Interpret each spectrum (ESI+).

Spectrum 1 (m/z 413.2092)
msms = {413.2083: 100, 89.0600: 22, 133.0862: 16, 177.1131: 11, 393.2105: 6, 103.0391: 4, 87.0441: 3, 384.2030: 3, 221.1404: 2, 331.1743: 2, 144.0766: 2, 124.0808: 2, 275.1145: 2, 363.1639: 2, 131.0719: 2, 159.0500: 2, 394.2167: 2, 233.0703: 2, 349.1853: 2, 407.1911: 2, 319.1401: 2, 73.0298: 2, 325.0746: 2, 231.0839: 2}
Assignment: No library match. No confident formula. By mass alone: 103.0391 C4H7O3+, 89.0600 C4H9O2+, 87.0441 C4H7O2+. Commonly read as 89.0600 (polyethylene glycol unit), though other structures fit. tR 4.3 min.

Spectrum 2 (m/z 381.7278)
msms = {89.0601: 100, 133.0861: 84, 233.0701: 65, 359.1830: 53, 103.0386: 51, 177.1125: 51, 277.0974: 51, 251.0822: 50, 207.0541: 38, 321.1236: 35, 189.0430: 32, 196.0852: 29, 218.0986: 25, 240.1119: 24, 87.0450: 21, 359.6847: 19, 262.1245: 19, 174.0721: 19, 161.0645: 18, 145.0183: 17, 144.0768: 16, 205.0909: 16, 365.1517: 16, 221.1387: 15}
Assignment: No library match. No confident formula. By mass alone: 103.0386 C4H7O3+, 89.0601 C4H9O2+, 87.0450 C4H7O2+. Commonly read as 89.0601 (polyethylene glycol unit), though other structures fit. tR 4.2 min.

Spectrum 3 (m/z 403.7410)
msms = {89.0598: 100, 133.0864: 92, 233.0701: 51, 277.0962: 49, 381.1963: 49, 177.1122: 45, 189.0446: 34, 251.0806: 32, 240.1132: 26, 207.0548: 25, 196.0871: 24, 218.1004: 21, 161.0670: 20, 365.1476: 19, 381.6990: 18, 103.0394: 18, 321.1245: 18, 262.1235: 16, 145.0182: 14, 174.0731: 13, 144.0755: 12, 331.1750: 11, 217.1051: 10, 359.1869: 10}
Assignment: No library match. No confident formula. By mass alone: 144.0755 C5H10N3O2+, 103.0394 C4H7O3+, 89.0598 C4H9O2+. Commonly read as 89.0598 (polyethylene glycol unit), though other structures fit. tR 4.2 min.

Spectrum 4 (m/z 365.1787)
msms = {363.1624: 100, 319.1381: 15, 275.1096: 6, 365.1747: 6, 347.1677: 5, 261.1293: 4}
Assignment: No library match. Tentative formulas, best first: C20H29O4S+, score 0.80. If right, neutral C20H28O4S, [M+H]+. Assuming C20H29O4S+: fragments: 347.1677 C20H27O3S+, 319.1381 C18H23O3S+, 275.1096 C16H19O2S+. Mass differences fit C2H6O to 319.1381. tR 3.2 min.

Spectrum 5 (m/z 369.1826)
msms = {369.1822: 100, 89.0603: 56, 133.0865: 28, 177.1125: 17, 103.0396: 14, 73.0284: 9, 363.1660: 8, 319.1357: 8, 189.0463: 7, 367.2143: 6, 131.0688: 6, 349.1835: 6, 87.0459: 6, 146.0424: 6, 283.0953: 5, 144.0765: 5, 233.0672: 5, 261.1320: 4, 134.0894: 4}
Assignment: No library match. No confident formula. By mass alone: 103.0396 C4H7O3+, 89.0603 C4H9O2+, 73.0284 C3H5O2+. Commonly read as 89.0603 (polyethylene glycol unit), though other structures fit. tR 4.1 min.

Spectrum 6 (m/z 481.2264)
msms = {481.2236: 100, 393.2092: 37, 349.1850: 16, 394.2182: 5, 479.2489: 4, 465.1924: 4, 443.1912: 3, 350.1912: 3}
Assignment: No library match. Tentative formulas, best first: C25H37O7S+, score 0.22. Mass differences fit C5H8O4 to 349.1850. tR 3.4 min.

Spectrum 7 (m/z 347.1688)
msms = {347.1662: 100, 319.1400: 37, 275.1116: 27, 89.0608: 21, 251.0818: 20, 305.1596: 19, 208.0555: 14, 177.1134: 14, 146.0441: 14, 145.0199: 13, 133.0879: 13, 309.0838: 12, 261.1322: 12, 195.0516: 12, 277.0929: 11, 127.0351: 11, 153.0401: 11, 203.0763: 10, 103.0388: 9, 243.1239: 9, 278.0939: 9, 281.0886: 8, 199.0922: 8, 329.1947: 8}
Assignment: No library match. No confident formula. Mass differences fit C2H2O to 305.1596. By mass alone: 103.0388 C4H7O3+, 89.0608 C4H9O2+. Commonly read as 89.0608 (polyethylene glycol unit), though other structures fit. tR 4.1 min.

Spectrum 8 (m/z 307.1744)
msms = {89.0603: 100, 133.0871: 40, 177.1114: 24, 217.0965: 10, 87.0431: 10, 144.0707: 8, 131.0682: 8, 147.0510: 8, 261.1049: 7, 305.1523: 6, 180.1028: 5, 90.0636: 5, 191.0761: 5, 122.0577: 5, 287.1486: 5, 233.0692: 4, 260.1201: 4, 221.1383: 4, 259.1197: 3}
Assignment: Tentative composition C14H27O7+. Estimated probability 0.61. tR 4.0 min.
Peak formulas, by exact mass: 87.0431 C4H7O2+; 89.0603 C4H9O2+; 133.0871 C6H13O3+ loss of C8H14O4; 177.1114 C8H17O4+ loss of C6H10O3

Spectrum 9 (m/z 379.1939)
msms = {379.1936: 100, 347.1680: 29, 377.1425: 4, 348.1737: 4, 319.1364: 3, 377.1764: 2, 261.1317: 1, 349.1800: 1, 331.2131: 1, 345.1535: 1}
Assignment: Tentative composition C22H24FN4O+. Estimated probability 0.56. tR 3.4 min.
Peak formulas, by exact mass: 319.1364 C19H16FN4+ loss of C3H8O; 347.1680 C21H20FN4+ loss of CH4O; 379.1936 precursor

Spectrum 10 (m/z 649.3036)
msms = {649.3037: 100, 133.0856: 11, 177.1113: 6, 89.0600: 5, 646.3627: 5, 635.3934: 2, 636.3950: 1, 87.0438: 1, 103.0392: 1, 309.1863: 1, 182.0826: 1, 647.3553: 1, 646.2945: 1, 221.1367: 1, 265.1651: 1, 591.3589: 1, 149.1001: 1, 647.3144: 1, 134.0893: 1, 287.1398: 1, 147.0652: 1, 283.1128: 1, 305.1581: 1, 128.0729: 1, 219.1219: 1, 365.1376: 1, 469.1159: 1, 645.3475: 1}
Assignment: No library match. No confident formula. By mass alone: 103.0392 C4H7O3+, 89.0600 C4H9O2+, 87.0438 C4H7O2+. Commonly read as 89.0600 (polyethylene glycol unit), though other structures fit. tR 4.0 min.

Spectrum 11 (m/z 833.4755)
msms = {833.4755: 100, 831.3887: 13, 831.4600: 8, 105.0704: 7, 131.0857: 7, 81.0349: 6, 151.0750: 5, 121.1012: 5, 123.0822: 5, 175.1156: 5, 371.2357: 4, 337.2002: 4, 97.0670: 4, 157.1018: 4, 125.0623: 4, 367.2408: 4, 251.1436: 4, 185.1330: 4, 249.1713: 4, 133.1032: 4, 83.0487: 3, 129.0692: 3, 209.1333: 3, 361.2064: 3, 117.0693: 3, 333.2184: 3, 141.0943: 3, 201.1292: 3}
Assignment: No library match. No confident formula. By mass alone: 157.1018 C12H13+, 131.0857 C10H11+, 121.1012 C9H13+, 105.0704 C8H9+. tR 4.3 min.

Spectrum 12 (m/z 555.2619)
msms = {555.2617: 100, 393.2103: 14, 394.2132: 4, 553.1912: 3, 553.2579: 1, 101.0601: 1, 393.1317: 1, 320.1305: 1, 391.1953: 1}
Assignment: Tentative composition C22H44NaO14+. Estimated probability 0.70. tR 3.3 min.
Peak formulas, by exact mass: 101.0601 C5H9O2+; 393.2103 C16H34NaO9+ loss of C6H10O5
Candidates for C22H44O14 [M+Na]+, with the chance of each: OCCOCCOCCOCCOCCOCCOCCOCCOC1OC(CO)C(O)C(O)C1O (in silico) 0.15; something else 0.85

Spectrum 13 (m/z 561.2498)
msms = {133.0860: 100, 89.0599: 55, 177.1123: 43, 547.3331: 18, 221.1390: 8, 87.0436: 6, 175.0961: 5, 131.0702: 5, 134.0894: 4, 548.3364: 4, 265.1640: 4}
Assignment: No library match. Tentative formulas, best first: C21H41N2O15+, score 0.12. By mass alone: 89.0599 C4H9O2+, 87.0436 C4H7O2+. Commonly read as 89.0599 (polyethylene glycol unit), though other structures fit. tR 3.9 min.

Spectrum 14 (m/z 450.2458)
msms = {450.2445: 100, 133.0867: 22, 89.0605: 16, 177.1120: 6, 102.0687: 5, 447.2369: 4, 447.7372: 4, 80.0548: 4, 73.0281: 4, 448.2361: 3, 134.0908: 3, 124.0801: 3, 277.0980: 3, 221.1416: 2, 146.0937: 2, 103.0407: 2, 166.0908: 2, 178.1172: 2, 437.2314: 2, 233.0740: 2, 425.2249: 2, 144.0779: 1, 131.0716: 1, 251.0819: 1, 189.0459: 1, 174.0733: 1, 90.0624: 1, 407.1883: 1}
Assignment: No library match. No confident formula. By mass alone: 89.0605 C4H9O2+, 73.0281 C3H5O2+. Commonly read as 89.0605 (polyethylene glycol unit), though other structures fit. tR 4.4 min.

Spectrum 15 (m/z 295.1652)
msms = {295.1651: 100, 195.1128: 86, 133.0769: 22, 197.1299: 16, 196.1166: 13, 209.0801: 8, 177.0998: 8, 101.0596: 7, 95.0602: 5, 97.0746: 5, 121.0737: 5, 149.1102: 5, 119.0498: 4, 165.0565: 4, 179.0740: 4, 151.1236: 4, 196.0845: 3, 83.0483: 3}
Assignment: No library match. Tentative formulas, best first: C15H23N2O4+, score 0.63. If right, neutral C15H22N2O4, [M+H]+. Assuming C15H23N2O4+: fragment formulas: 209.0801 C11H13O4+, 197.1299 C10H17N2O2+, 195.1128 C10H15N2O2+, 151.1236 C9H15N2+, 133.0769 C8H9N2+, 119.0498 C8H7O+, 101.0596 C5H9O2+, 95.0602 C5H7N2+. tR 3.0 min.

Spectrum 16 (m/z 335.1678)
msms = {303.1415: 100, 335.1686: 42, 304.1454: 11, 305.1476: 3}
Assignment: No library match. Tentative formulas, best first: C15H27O8+, score 0.53. If right, neutral C15H26O8, [M+H]+. Mass differences fit CH4O to 303.1415. tR 3.1 min.

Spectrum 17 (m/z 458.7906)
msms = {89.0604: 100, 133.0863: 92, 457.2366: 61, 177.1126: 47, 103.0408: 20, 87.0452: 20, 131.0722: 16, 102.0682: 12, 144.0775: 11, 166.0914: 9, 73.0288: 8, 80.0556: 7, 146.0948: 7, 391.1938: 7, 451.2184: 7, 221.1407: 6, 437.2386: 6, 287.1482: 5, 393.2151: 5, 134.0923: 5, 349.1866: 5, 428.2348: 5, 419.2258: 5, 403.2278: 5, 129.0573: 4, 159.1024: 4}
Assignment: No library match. No confident formula. By mass alone: 89.0604 C4H9O2+, 87.0452 C4H7O2+, 73.0288 C3H5O2+. Commonly read as 89.0604 (polyethylene glycol unit), though other structures fit. tR 4.4 min.

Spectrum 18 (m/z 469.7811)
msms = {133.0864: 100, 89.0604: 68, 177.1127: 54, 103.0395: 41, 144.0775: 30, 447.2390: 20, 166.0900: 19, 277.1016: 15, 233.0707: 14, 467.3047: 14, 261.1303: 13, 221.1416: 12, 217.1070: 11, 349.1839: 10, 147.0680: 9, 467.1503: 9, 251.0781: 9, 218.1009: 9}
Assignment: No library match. No confident formula. By mass alone: 103.0395 C4H7O3+, 89.0604 C4H9O2+. Commonly read as 89.0604 (polyethylene glycol unit), though other structures fit. tR 4.4 min.

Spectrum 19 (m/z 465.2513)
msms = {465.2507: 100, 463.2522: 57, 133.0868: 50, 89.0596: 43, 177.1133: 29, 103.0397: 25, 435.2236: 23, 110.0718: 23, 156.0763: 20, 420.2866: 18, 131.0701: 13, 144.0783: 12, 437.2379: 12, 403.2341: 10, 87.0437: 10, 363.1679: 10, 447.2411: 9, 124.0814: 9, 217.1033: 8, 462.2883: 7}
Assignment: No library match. No confident formula. Mass differences fit H2O to 447.2411. By mass alone: 103.0397 C4H7O3+, 89.0596 C4H9O2+, 87.0437 C4H7O2+. Commonly read as 89.0596 (polyethylene glycol unit), though other structures fit. tR 4.4 min.

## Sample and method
Organism or sample type: Homo sapiens
MS platform: maXis
Preparation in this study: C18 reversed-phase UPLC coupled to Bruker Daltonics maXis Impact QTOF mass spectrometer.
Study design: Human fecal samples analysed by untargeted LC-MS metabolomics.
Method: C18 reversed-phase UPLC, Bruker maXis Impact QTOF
Material: feces
Study: ONR - Human- QTOF
MassIVE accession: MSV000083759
